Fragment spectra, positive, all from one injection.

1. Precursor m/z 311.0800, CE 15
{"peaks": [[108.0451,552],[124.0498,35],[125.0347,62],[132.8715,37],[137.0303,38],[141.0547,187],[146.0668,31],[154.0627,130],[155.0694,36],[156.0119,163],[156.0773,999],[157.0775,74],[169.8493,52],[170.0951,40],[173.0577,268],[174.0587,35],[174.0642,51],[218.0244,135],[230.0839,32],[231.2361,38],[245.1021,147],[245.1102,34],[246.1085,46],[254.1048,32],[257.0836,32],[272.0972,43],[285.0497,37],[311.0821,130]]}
Tentatively Sulfadimethoxine, COc1cc(NS(=O)(=O)c2ccc(N)cc2)nc(OC)n1 (C12H14N4O4S, [M+H]+). Class: Benzene and substituted derivatives. Observed at 11.8 min.
Fragment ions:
311.0821: C12H15N4O4S+ (precursor)
245.1021: C12H13N4O2+
218.0244: C6H8N3O4S+
157.0775: C10H9N2+
156.0773: C6H10N3O2+
156.0119: C6H6NO2S+
141.0547: C7H9O3+
125.0347: C5H5N2O2+
108.0451: C6H6NO+
Chance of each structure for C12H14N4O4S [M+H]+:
Sulfadimethoxine, COc1cc(NS(=O)(=O)c2ccc(N)cc2)nc(OC)n1 (0.65)
sulphamoprine, COc1cc(OC)nc(NS(=O)(=O)c2ccc(N)cc2)n1 (0.09)
Sulfadoxine, COc1ncnc(NS(=O)(=O)c2ccc(N)cc2)c1OC (0.05)
something else (0.21)

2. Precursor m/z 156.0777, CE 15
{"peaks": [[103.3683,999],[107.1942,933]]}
Ion formula probably C6H10N3O2+. This scan alone may not settle the call. Some main peaks are unassigned, so the spectrum may be mixed. Observed at 12.2 min.

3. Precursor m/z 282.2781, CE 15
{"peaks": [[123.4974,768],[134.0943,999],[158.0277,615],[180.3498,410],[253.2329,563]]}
Ion formula probably C18H36NO+. Some main peaks are unassigned, so the spectrum may be mixed. The spectrum may be mixed. Observed at 11.7 min.

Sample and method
Instrument: Waters SYNAPT G2-S
